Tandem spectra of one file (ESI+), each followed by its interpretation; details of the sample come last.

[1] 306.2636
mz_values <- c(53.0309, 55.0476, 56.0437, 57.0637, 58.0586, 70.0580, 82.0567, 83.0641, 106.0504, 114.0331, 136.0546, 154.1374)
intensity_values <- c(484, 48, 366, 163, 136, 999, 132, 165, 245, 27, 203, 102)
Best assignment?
Best ion formula, uncertain: C16H36NO4+. A better scan would help confirm this. Some main peaks are unassigned, so the spectrum may be mixed. tR 1.4 min.

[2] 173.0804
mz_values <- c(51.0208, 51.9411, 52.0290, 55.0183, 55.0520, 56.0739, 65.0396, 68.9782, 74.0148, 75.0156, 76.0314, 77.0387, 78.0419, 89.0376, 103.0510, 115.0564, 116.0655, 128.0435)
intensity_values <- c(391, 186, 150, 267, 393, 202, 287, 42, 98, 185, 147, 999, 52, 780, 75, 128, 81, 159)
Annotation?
Ion C8H13O4+, likely [M+H]+ of C8H12O4; structure open. A better scan would help confirm this. (p = 0.83). tR 1.3 min.
Peak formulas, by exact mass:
- 55.0183: C3H3O+
- 65.0396: C5H5+
- 77.0387: C6H5+ loss of C2H8O4
- 89.0376: C7H5+ loss of CH8O4
Possible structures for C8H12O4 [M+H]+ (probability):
- 1,4-Cyclohexanedicarboxylic acid, O=C(O)C1CCC(C(=O)O)CC1 0.21
- O=C1CC2C(CC(O)C2CO)O1 0.04
- O=C1CC2C(O)CC(O)C2CO1 0.03
- not listed 0.72

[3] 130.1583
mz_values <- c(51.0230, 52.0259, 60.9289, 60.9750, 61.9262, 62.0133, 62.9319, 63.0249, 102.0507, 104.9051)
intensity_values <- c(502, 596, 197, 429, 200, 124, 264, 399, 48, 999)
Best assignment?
Best ion formula, uncertain: C8H20N+. Some main peaks are unassigned, so the spectrum may be mixed. tR 0.9 min.

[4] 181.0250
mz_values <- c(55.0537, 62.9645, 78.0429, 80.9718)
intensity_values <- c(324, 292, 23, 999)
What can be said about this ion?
Best ion formula, uncertain: C5H10O5P+. A better scan would help confirm this. (p = 0.69). tR 0.5 min.
Peak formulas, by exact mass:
- 55.0537: C4H7+
- 80.9718: H2O3P+

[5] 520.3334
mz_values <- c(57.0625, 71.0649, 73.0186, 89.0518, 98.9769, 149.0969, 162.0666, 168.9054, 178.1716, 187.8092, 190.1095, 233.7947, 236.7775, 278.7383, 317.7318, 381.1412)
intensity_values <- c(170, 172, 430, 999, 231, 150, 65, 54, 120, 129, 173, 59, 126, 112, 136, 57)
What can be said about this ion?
Best ion formula, uncertain: C22H50NO12+. A better scan would help confirm this. Some main peaks are unassigned, so the spectrum may be mixed. tR 1.1 min.

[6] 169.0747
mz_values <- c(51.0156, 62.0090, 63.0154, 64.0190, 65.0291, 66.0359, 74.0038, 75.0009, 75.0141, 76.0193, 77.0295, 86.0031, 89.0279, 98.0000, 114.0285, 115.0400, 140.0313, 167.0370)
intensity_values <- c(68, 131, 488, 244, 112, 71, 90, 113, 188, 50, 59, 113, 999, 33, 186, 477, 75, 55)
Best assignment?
Composition C11H9N2+; not identified further. A better scan would help confirm this. Some main peaks are unassigned, so the spectrum may be mixed. tR 1.1 min.

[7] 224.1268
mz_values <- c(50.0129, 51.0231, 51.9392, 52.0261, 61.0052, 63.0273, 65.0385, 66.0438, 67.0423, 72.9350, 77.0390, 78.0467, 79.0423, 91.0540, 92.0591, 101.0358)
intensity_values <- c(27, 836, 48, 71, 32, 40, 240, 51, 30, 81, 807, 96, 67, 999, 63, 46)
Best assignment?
Composition C12H18NO3+; not identified further. A better scan would help confirm this. (p = 0.98). tR 0.5 min.
Peak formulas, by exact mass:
- 51.0231: C4H3+
- 65.0385: C5H5+
- 77.0390: C6H5+
- 91.0540: C7H7+

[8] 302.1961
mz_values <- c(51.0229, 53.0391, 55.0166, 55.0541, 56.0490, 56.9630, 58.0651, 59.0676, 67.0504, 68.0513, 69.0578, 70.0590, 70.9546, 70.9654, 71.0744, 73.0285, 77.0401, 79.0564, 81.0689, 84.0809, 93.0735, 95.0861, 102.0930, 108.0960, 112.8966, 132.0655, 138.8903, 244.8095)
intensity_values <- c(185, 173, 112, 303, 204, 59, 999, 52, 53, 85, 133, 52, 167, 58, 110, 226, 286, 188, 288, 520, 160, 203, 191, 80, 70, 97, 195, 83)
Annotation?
Ion C15H28NO5+, likely [M+H]+ of C15H27NO5; structure open. (p = 0.78). tR 0.7 min.
Peak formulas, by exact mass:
- 51.0229: C4H3+
- 53.0391: C4H5+
- 55.0166: C3H3O+
- 55.0541: C4H7+
- 56.0490: C3H6N+
- 58.0651: C3H8N+
- 73.0285: C3H5O2+
- 81.0689: C6H9+
- 84.0809: C5H10N+
- 95.0861: C7H11+
- 132.0655: C5H10NO3+
Possible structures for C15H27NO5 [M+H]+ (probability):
- CC1(C)CC(OC(=O)CCC(=O)O)CC(C)(C)N1CCO 0.11
- CC1(C)CC(O)CC(C)(C)N1CCOC(=O)CCC(=O)O 0.04
- not listed 0.85

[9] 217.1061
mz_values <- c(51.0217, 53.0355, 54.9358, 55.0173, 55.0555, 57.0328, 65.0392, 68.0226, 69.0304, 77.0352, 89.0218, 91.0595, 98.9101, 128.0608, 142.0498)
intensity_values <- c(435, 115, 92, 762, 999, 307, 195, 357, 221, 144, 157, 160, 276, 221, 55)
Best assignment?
Formula candidates: C10H17O5+, score 0.64. If right, neutral C10H16O5, [M+H]+. Under C10H17O5+: fragments: 89.0218 C3H5O3+, 65.0392 C5H5+, 57.0328 C3H5O+, 55.0555 C4H7+, 55.0173 C3H3O+, 51.0217 C4H3+. Losses from the precursor: C6H10O5 to 55.0555. tR 1.3 min.

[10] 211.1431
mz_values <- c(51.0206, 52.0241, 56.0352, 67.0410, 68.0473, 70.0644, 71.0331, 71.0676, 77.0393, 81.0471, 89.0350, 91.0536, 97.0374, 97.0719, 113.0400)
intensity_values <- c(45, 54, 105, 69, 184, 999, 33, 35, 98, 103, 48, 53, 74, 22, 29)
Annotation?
Ion C11H19N2O2+, likely [M+H]+ of C11H18N2O2; structure open. (p = 0.86). tR 1.2 min.
Peak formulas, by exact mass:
- 70.0644: C4H8N+
- 77.0393: C6H5+
- 89.0350: C2H5N2O2+
- 91.0536: C7H7+
Possible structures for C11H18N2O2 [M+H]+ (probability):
- Cyclo(proline-leucine), CC(C)CC1NC(=O)C2CCCN2C1=O 0.39
- not listed 0.61

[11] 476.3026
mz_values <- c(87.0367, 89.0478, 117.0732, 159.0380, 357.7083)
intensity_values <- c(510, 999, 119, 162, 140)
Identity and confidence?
Best ion formula, uncertain: C20H46NO11+. A better scan would help confirm this. (p = 0.72). tR 1.1 min.

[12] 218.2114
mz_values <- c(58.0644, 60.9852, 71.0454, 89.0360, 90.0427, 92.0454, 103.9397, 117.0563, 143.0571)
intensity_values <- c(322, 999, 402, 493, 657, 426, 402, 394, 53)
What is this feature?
Best ion formula, uncertain: C12H28NO2+. A better scan would help confirm this. Some main peaks are unassigned, so the spectrum may be mixed. tR 1.4 min.

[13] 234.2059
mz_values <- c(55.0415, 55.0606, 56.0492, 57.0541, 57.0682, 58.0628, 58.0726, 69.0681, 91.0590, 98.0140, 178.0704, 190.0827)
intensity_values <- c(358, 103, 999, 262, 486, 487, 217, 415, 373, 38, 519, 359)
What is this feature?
Best ion formula, uncertain: C12H28NO3+. tR 1.4 min.

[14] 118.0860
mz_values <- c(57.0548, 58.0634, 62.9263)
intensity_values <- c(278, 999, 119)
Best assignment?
Composition C5H12NO2+; not identified further. (p = 1.00). tR 0.8 min.
Peak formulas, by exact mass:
- 58.0634: C3H8N+ loss of C2H4O2

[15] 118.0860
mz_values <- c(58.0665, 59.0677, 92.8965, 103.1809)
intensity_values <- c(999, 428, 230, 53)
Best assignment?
Composition C5H12NO2+; not identified further. (p = 0.97). tR 0.4 min.
Peak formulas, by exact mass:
- 58.0665: C3H8N+ loss of C2H4O2

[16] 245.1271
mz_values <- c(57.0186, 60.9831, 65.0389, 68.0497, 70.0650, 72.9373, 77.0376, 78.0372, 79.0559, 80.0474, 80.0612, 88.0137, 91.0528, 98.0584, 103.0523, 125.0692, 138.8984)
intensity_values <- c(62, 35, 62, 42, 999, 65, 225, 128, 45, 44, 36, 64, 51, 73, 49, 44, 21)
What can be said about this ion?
Tentatively cyclo(L-Phe-D-Pro), O=C1NC(Cc2ccccc2)C(=O)N2CCCC12 or a related isomer (C14H16N2O2, [M+H]+). (p = 0.69). tR 1.3 min.
Peak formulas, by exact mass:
- 65.0389: C5H5+
- 68.0497: C4H6N+
- 70.0650: C4H8N+
- 77.0376: C6H5+
- 91.0528: C7H7+
- 98.0584: C5H8NO+
- 103.0523: C8H7+
- 125.0692: C6H9N2O+
Possible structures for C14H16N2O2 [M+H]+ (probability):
- cyclo(L-Phe-D-Pro), O=C1NC(Cc2ccccc2)C(=O)N2CCCC12 0.69
- not listed 0.31

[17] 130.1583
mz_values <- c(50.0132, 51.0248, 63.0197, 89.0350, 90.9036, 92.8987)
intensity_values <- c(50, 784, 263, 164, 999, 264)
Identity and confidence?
Best ion formula, uncertain: C8H20N+. Some main peaks are unassigned, so the spectrum may be mixed. tR 0.4 min.

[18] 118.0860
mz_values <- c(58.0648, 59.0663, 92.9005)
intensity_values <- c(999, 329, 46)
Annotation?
Composition C5H12NO2+; not identified further. (p = 0.99). tR 0.8 min.
Peak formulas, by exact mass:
- 58.0648: C3H8N+ loss of C2H4O2

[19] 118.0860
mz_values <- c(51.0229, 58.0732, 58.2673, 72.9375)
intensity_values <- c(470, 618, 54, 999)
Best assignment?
Best ion formula, uncertain: C5H12NO2+. Some main peaks are unassigned, so the spectrum may be mixed. tR 0.1 min.

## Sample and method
Sample origin: Antarctic bacteria
Mass spectrometer: Agilent QTOF
Preparation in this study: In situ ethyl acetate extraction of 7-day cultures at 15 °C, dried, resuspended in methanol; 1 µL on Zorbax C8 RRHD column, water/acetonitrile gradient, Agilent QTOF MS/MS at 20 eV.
Medium: ES
Treatment: sodium nitroprusside (SNP)
Dataset: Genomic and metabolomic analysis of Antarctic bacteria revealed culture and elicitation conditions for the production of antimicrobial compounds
